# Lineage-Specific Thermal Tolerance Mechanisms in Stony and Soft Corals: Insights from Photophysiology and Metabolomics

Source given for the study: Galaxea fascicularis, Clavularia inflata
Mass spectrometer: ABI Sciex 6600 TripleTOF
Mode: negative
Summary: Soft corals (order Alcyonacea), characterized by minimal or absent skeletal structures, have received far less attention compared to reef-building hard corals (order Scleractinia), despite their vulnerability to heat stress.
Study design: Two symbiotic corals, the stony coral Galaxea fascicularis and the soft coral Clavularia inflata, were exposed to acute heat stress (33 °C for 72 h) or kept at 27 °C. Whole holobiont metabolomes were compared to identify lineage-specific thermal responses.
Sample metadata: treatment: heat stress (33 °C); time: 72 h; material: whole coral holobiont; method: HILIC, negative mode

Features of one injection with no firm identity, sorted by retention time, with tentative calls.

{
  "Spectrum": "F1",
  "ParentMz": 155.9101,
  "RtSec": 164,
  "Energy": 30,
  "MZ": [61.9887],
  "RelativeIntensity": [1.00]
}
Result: Reads as inorganic or metal-containing ion. This scan alone may not settle the call. Estimated probability 0.74.

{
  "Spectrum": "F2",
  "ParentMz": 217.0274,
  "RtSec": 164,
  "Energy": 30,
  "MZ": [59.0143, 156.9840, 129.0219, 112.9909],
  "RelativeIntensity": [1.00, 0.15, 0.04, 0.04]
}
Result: Tentative composition C7H9N2O4S-. Estimated probability 0.80. The spectrum may be mixed.
Fragment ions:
  59.0143 C2H3O2-

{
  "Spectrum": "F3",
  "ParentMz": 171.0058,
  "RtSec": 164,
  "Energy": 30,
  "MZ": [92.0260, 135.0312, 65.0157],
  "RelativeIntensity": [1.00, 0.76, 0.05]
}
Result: Composition C5H4ClN4O-; not identified further. Estimated probability 1.00.
Chance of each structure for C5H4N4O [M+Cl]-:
  30% Hypoxanthine, Oc1ncnc2nc[nH]c12
  70% none of these
Fragment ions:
  135.0312 C5H3N4O- (HCl lost)
  92.0260 C4H2N3- (CH2ClNO lost)
  65.0157 C3HN2-

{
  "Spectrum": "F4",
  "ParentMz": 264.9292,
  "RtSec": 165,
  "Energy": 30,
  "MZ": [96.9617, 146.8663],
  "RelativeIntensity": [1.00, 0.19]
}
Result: Reads as inorganic or metal-containing ion. This scan alone may not settle the call. Estimated probability 0.78. The spectrum may be mixed.

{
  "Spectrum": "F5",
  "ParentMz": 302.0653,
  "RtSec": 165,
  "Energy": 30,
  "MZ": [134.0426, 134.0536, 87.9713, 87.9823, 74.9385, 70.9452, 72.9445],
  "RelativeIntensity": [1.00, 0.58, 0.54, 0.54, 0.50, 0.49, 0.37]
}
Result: Tentatively Adenosine, Nc1ncnc2c1ncn2C1OC(CO)C(O)C1O (C10H13N5O4, [M+Cl]-). Estimated probability 0.65.
Chance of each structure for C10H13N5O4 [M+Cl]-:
  65% Adenosine, Nc1ncnc2c1ncn2C1OC(CO)C(O)C1O
  35% none of these

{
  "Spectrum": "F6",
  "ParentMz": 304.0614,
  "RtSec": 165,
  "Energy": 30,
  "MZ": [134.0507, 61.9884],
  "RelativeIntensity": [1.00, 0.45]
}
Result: Reads as inorganic or metal-containing ion. This scan alone may not settle the call. Estimated probability 0.78.

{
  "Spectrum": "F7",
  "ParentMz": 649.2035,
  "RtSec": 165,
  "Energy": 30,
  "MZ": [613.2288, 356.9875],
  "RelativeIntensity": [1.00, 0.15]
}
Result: Neutral losses: HCl to 613.2288. Tentative formulas, best first: C25H42ClO17-, score 0.12.

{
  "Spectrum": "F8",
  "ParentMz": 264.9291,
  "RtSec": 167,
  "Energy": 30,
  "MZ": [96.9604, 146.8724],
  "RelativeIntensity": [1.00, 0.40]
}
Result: Reads as inorganic or metal-containing ion. This scan alone may not settle the call. Estimated probability 0.78. The spectrum may be mixed.

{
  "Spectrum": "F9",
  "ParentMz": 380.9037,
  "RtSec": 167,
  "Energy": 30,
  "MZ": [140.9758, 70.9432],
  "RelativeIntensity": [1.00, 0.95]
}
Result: Reads as inorganic or metal-containing ion. This scan alone may not settle the call. Estimated probability 0.78. The spectrum may be mixed.

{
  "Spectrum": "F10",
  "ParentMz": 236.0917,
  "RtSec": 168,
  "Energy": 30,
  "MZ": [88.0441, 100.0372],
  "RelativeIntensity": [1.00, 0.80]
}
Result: Tentative composition C12H14NO4-. This scan alone may not settle the call. Some main peaks are unassigned, so the spectrum may be mixed.

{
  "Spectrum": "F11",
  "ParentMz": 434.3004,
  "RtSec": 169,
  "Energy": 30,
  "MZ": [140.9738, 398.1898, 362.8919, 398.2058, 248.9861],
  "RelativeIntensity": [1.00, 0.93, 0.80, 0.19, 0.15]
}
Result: Tentative composition C22H45NO5P-. Another ion of the same compound would help confirm this. Some main peaks are unassigned, so the spectrum may be mixed.

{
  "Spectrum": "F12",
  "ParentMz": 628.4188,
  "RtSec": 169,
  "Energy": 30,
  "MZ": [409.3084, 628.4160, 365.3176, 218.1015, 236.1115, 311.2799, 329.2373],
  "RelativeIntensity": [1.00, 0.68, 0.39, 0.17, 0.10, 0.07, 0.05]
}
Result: Tentative formulas, best first: C30H63NO10P-, score 0.38; C37H58NO7-, score 0.21.

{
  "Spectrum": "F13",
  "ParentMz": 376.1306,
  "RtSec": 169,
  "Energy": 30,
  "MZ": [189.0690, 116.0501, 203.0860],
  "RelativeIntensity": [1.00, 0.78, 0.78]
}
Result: Tentative composition C21H18N3O4-. Estimated probability 0.83.
Chance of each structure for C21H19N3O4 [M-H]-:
  14% O=C(CN1Cc2ccccc2C1=O)NC(Cc1c[nH]c2ccccc12)C(=O)O
  8% Cc1ccc2onc(CC(=O)NC(Cc3c[nH]c4ccccc34)C(=O)O)c2c1
  78% none of these
Fragment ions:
  203.0860 C16H11-
  189.0690 C15H9-
  116.0501 C8H6N-

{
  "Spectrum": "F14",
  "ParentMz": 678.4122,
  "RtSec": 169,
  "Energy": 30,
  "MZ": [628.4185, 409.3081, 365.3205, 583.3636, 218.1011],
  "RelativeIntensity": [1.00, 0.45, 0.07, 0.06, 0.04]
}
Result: [M+Cl]- of C38H61NO7; a weak lead is CCC=CCC=CCC=CCC=CCC=CCC=CCC=CCCCCCC(=O)OCC(O)COC(OCC[N+](C)(C)C)C(=O)[O-] or something close to it. Estimated probability 0.66.
Fragment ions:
  365.3205 C27H41-
  218.1011 C9H16NO5-

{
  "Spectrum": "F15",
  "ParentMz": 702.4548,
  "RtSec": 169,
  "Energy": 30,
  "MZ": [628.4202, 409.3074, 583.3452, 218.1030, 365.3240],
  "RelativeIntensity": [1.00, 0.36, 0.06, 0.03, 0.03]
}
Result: Tentative composition C40H64NO9-. This scan alone may not settle the call. Estimated probability 0.70.
Chance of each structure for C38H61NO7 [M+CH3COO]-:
  30% CCC=CCC=CCC=CCC=CCC=CCC=CCC=CCCCCCC(=O)OCC(O)COC(OCC[N+](C)(C)C)C(=O)[O-]
  70% none of these
Fragment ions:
  628.4202 C37H58NO7- (C3H6O2 lost)
  409.3074 C28H41O2-
